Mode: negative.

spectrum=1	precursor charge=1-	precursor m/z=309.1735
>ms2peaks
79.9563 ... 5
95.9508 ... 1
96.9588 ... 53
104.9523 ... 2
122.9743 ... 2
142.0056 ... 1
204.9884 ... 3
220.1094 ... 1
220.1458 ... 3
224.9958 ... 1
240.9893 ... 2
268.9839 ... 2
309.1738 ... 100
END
Likely C12-ae1s (tentative), CCCCCCCCCCCCOCCOS(=O)(=O)O or a close isomer (C14H30O5S, [M-H]-). Class: Organic sulfuric acids and derivatives. RT 8.5 min. CE 40.
Structure candidates for C14H30O5S [M-H]-, most likely first: C12-ae1s (tentative), CCCCCCCCCCCCOCCOS(=O)(=O)O: 80%; something else: 20%
Annotated peaks: 96.9588 = HO4S-; 122.9743 = C2H3O4S-; 309.1738 = C14H29O5S- (precursor)

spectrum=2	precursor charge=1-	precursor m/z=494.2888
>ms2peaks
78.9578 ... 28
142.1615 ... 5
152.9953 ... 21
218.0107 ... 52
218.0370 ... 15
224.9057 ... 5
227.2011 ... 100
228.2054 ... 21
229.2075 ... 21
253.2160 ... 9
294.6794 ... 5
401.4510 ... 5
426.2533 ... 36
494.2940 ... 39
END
Ion C23H45NO8P-, likely [M-H]- of C23H46NO8P; structure open. Class: Glycerophospholipids. The spectrum may be mixed. RT 8.6 min. CE 40.
Annotated peaks: 78.9578 = O3P-; 152.9953 = C3H6O5P-; 227.2011 = C14H27O2-; 253.2160 = C16H29O2-

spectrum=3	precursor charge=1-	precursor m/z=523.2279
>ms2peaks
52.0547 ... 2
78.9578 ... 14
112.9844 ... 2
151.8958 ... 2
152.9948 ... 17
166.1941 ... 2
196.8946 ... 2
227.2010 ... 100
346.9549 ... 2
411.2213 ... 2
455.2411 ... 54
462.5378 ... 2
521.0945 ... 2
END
Tentatively the lipid LPG 14:0 (C20H41O9P, [M-H+HCOONa]-). This ion alone may not settle the call. RT 8.5 min. CE 40.
Annotated peaks: 78.9578 = O3P-; 227.2010 = C14H27O2-; 455.2411 = C20H40O9P- (CHNaO2 lost)

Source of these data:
Organism: Edwardsiella tarda
Mass spectrometer: Agilent 6470A
Sample metadata: medium: M9 minimal medium; material: Bacterial cells; treatment: exogenous L-arginine; time: 5 h; strain: ATCC 15947; sample source: Wild-type
Data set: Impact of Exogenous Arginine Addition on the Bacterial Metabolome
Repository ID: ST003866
